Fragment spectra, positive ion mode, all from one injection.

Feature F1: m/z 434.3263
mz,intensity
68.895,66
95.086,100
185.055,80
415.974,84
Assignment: Best ion formula, uncertain: C26H44NO4+. Retention 5.5 min.

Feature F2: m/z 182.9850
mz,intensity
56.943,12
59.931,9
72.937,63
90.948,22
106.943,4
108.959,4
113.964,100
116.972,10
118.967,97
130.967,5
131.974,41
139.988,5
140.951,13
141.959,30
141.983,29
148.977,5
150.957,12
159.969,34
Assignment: Likely inorganic or metal-containing ion. Retention 5.9 min.

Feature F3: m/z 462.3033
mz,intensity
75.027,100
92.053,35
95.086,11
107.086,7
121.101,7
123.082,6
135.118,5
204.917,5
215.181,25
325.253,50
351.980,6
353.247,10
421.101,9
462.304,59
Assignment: C27H44NO3S+; most likely C27H43NO3S as [M+H]+. No structure assigned. This scan alone may not settle the call. Retention 5.6 min.
Fragment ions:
- 462.304 = precursor
- 353.247 = C24H33O2+ (loss of C3H11NOS)
- 325.253 = C23H33O+ (loss of C4H11NO2S)
- 215.181 = C16H23+
- 121.101 = C9H13+
- 107.086 = C8H11+
- 95.086 = C7H11+
- 92.053 = C3H10NS+
- 75.027 = C3H7S+

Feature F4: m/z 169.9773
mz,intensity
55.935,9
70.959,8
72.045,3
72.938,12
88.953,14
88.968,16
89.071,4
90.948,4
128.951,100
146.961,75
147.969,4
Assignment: Likely inorganic or metal-containing ion. Retention 5.6 min.

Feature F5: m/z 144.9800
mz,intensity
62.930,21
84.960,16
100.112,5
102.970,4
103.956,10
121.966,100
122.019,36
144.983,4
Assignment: Likely inorganic or metal-containing ion. Retention 5.6 min.

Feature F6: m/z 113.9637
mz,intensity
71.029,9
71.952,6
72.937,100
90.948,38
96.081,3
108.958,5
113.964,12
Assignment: Probably not a sample metabolite as such: iron adduct ion, FeC2H4NO+. Retention 5.5 min.

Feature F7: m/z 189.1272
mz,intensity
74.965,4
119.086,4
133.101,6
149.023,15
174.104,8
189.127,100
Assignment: Best ion formula, uncertain: C13H17O+. Retention 5.6 min.

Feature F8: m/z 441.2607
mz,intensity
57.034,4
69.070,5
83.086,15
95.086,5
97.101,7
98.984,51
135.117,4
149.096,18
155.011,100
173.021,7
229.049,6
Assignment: Tentatively the lipid LPG O-14:1 (C20H41O8P, [M+H]+). Retention 5.9 min.
Fragment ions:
- 229.049 = C6H14O7P+
- 173.021 = C3H10O6P+
- 155.011 = C3H8O5P+
- 149.096 = C10H13O+
- 135.117 = C10H15+
- 98.984 = H4O4P+
- 97.101 = C7H13+
- 95.086 = C7H11+
- 83.086 = C6H11+
- 69.070 = C5H9+
- 57.034 = C3H5O+

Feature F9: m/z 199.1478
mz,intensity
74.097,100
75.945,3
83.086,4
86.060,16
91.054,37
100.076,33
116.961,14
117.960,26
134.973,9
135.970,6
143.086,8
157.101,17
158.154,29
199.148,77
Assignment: Best ion formula, uncertain: C15H19+. Retention 5.5 min.

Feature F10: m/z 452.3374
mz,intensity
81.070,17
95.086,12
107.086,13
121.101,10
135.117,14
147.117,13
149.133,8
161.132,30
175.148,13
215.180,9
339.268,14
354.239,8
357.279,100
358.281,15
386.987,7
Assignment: [M+NH4]+ of C26H42O5; a weak lead is CC(=O)OC1CC2CC(O)CCC2(C)C2CCC3(C)C(C(C)CCC(=O)O)CCC3C12 or something close to it. Retention 5.9 min.
Fragment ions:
- 357.279 = C24H37O2+ (loss of C2H9NO3)
- 339.268 = C24H35O+ (loss of C2H11NO4)
- 215.180 = C16H23+
- 175.148 = C13H19+
- 161.132 = C12H17+
- 149.133 = C11H17+
- 147.117 = C11H15+
- 135.117 = C10H15+
- 121.101 = C9H13+
- 107.086 = C8H11+
- 95.086 = C7H11+
- 81.070 = C6H9+
Candidates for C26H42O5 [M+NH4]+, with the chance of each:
- 0.09 CC(=O)OC1CC2CC(O)CCC2(C)C2CCC3(C)C(C(C)CCC(=O)O)CCC3C12
- 0.05 CC(=O)OC1CCC2(C)C3CCC4(C)C(C(C)CCC(=O)O)CCC4C3CCC2(O)C1
- 0.04 CC(=O)OC1CCC2(C)C(C1)CC(O)C1C2CCC2(C)C(C(C)CCC(=O)O)CCC12
- 0.03 CC(=O)OC1CCC2(C)C(C1)C(O)CC1C3CCC(C(C)CCC(=O)O)C3(C)CCC12 (in silico)
- 0.79 none of these

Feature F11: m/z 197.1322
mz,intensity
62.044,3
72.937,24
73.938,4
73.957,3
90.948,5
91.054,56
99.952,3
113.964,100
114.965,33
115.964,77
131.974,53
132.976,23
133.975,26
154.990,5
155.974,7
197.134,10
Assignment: Best ion formula, uncertain: C15H17+. This scan alone may not settle the call. Much of the strong signal is not assigned to this ion. Retention 5.9 min.

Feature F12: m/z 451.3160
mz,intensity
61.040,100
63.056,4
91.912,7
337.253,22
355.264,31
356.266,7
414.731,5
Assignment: C25H43N2O5+; most likely C25H42N2O5 as [M+H]+. No structure assigned. This scan alone may not settle the call. Retention 5.8 min.
Fragment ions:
- 355.264 = C24H35O2+ (loss of CH8N2O3)
- 337.253 = C24H33O+ (loss of CH10N2O4)
Candidates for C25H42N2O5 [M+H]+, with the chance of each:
- 0.12 CC(CCC(=O)O)C1CCC2C3C(O)CC4CC(NC(N)=O)CCC4(C)C3CC(O)C12C (in silico)
- 0.88 none of these

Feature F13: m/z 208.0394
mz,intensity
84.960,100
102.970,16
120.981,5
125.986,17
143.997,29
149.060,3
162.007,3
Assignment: Probably not a sample metabolite as such: calcium adduct ion, CaC7H10N3O2+. Retention 5.5 min.

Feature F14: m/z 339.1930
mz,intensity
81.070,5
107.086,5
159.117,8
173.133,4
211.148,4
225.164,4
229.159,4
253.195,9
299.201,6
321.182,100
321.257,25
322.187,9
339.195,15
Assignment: C20H28NaO3+; most likely C20H28O3 as [M+Na]+. No structure assigned. Retention 5.9 min.
Fragment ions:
- 339.195 = precursor
- 321.182 = C20H26NaO2+ (loss of H2O)
- 299.201 = C20H27O2+ (loss of HNaO)
- 253.195 = C19H25+ (loss of CH3NaO3)
- 229.159 = C16H21O+ (loss of C4H7NaO2)
- 211.148 = C16H19+ (loss of C4H9NaO3)
- 159.117 = C12H15+ (loss of C8H13NaO3)
- 107.086 = C8H11+
- 81.070 = C6H9+
Candidates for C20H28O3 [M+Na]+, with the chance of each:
- 0.43 CC(C)(O)c1ccc2c(c1)CCC1C(C)(C(=O)O)CCCC21C
- 0.10 CC(C)c1ccc2c(c1)C(O)CC1C(C)(C(=O)O)CCCC21C
- 0.47 none of these

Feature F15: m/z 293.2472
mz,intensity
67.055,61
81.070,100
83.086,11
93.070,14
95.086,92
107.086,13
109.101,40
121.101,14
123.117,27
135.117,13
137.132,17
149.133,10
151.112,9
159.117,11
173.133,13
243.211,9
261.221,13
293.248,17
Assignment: Tentatively the lipid FA 18:3 methyl ester (C19H32O2, [M+H]+). Retention 5.5 min.
Fragment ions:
- 293.248 = precursor
- 261.221 = C18H29O+ (loss of CH4O)
- 243.211 = C18H27+ (loss of CH6O2)
- 159.117 = C12H15+ (loss of C7H18O2)
- 151.112 = C10H15O+ (loss of C9H18O)
- 149.133 = C11H17+ (loss of C8H16O2)
- 137.132 = C10H17+ (loss of C9H16O2)
- 135.117 = C10H15+ (loss of C9H18O2)
- 123.117 = C9H15+ (loss of C10H18O2)
- 121.101 = C9H13+ (loss of C10H20O2)
- 109.101 = C8H13+ (loss of C11H20O2)
- 107.086 = C8H11+ (loss of C11H22O2)
- 95.086 = C7H11+ (loss of C12H22O2)
- 93.070 = C7H9+
- 83.086 = C6H11+
- 81.070 = C6H9+
- 67.055 = C5H7+

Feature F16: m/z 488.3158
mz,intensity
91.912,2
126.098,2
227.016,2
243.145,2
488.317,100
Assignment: Composition C27H47NNaO3S+; not identified further. Another ion of the same compound would help confirm this. Retention 6.0 min.

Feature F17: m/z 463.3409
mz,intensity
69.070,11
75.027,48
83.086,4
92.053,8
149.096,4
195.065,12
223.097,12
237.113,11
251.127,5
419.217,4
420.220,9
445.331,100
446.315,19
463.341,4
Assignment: Best ion formula, uncertain: C28H47O5+. Retention 5.8 min.
Fragment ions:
- 463.341 = precursor
- 445.331 = C28H45O4+ (loss of H2O)
- 251.127 = C14H19O4+
- 237.113 = C13H17O4+
- 223.097 = C12H15O4+
- 195.065 = C10H11O4+
- 149.096 = C10H13O+
- 69.070 = C5H9+

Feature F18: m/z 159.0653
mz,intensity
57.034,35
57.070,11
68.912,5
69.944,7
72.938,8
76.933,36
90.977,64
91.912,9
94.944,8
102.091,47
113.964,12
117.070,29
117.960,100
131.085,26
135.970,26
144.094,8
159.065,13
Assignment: Likely inorganic or metal-containing ion. This scan alone may not settle the call. Retention 5.5 min.

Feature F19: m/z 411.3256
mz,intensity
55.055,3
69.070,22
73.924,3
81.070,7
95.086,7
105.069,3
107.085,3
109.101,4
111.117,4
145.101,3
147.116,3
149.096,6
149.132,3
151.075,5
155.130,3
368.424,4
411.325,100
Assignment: Best ion formula, uncertain: C28H43O2+. Retention 5.9 min.
Fragment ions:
- 411.325 = precursor
- 151.075 = C9H11O2+
- 149.132 = C11H17+
- 149.096 = C10H13O+
- 147.116 = C11H15+
- 145.101 = C11H13+
- 111.117 = C8H15+
- 109.101 = C8H13+
- 107.085 = C8H11+
- 105.069 = C8H9+
- 95.086 = C7H11+
- 81.070 = C6H9+
- 69.070 = C5H9+
- 55.055 = C4H7+
Candidates, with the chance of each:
- 0.10 CC(C)CCCC(C)C1CCC2C3C=CC4=CC(=O)C5OC5(C)C4(C)C3CCC12C as [M+H]+
- 0.04 C=C(C)C(=O)OCCCC(C)C1CCC2C3CCC4CC#CCC4(C)C3CCC12C as [M+H]+
- 0.04 Ergosterol peroxide, CC(C)C(C)C=CC(C)C1CCC2C1(C)CCC1C23C=CC2(CC(O)CCC12C)OO3 as [M+H-H2O]+
- 0.82 none of these

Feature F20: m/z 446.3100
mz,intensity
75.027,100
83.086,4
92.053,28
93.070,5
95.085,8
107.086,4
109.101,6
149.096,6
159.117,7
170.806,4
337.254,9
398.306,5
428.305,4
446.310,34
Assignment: Best ion formula, uncertain: C27H44NO2S+. Retention 5.8 min.
Fragment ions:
- 446.310 = precursor
- 398.306 = C26H40NO2+ (loss of CH4S)
- 337.254 = C24H33O+ (loss of C3H11NOS)
- 159.117 = C12H15+
- 149.096 = C10H13O+
- 109.101 = C8H13+
- 107.086 = C8H11+
- 95.085 = C7H11+
- 93.070 = C7H9+
- 92.053 = C3H10NS+
- 75.027 = C3H7S+
Candidates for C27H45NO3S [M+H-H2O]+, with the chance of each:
- 0.14 CSCCNC(=O)CCC(C)C1CCC2C3C(=O)CC4CC(O)CCC4(C)C3CCC12C (in silico)
- 0.86 none of these

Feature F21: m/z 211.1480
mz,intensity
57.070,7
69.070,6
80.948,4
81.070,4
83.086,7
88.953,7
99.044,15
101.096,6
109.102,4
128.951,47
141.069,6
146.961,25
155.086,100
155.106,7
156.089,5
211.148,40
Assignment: Composition C16H19+; not identified further. This scan alone may not settle the call. Retention 5.9 min.
Fragment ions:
- 211.148 = precursor
- 155.086 = C12H11+ (loss of C4H8)
- 141.069 = C11H9+ (loss of C5H10)
- 109.102 = C8H13+ (loss of C8H6)
- 83.086 = C6H11+ (loss of C10H8)
- 81.070 = C6H9+ (loss of C10H10)
- 69.070 = C5H9+ (loss of C11H10)
- 57.070 = C4H9+ (loss of C12H10)

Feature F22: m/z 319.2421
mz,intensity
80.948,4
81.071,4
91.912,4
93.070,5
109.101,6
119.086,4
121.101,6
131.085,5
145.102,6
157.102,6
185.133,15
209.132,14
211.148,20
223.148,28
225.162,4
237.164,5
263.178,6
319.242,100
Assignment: Best ion formula, uncertain: C24H31+. Retention 5.8 min.
Fragment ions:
- 319.242 = precursor
- 237.164 = C18H21+ (loss of C6H10)
- 223.148 = C17H19+ (loss of C7H12)
- 211.148 = C16H19+ (loss of C8H12)
- 209.132 = C16H17+ (loss of C8H14)
- 185.133 = C14H17+ (loss of C10H14)
- 157.102 = C12H13+ (loss of C12H18)
- 145.102 = C11H13+ (loss of C13H18)
- 131.085 = C10H11+ (loss of C14H20)
- 121.101 = C9H13+ (loss of C15H18)
- 119.086 = C9H11+
- 109.101 = C8H13+
- 93.070 = C7H9+
- 81.071 = C6H9+

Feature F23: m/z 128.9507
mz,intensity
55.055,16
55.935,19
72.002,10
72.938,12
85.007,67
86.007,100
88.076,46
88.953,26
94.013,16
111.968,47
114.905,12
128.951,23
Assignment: Likely inorganic or metal-containing ion. This scan alone may not settle the call. Retention 5.5 min.

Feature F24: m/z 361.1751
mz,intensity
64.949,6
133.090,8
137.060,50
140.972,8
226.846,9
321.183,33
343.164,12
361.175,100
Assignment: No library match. Tentative formulas, best first: C15H31NaO6P+, score 0.21. Mass differences fit H2O to 343.164. Retention 5.9 min.

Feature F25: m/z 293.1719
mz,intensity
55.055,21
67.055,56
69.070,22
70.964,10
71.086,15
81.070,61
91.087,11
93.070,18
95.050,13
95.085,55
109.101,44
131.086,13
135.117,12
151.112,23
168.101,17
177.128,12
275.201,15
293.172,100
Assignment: Best ion formula, uncertain: C15H26NaO4+. The call may need more than this one scan. Retention 5.9 min.
Fragment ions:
- 293.172 = precursor
- 177.128 = C12H17O+ (loss of C3H9NaO3)
- 151.112 = C10H15O+ (loss of C5H11NaO3)
- 135.117 = C10H15+ (loss of C5H11NaO4)
- 131.086 = C10H11+ (loss of C5H15NaO4)
- 109.101 = C8H13+ (loss of C7H13NaO4)
- 95.085 = C7H11+ (loss of C8H15NaO4)
- 95.050 = C6H7O+ (loss of C9H19NaO3)
- 93.070 = C7H9+
- 81.070 = C6H9+
- 71.086 = C5H11+
- 69.070 = C5H9+
- 67.055 = C5H7+
- 55.055 = C4H7+

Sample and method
Species: Rattus norvegicus
MS platform: Q Exactive
Preparation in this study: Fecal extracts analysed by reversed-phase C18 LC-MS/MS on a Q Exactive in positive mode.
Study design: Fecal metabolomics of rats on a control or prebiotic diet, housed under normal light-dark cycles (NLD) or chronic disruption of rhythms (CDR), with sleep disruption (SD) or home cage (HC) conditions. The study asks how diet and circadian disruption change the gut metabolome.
Sample metadata: setting: normal light-dark cycle; material: feces; treatment: control diet
Title: ONR Primary - Rat - fecal
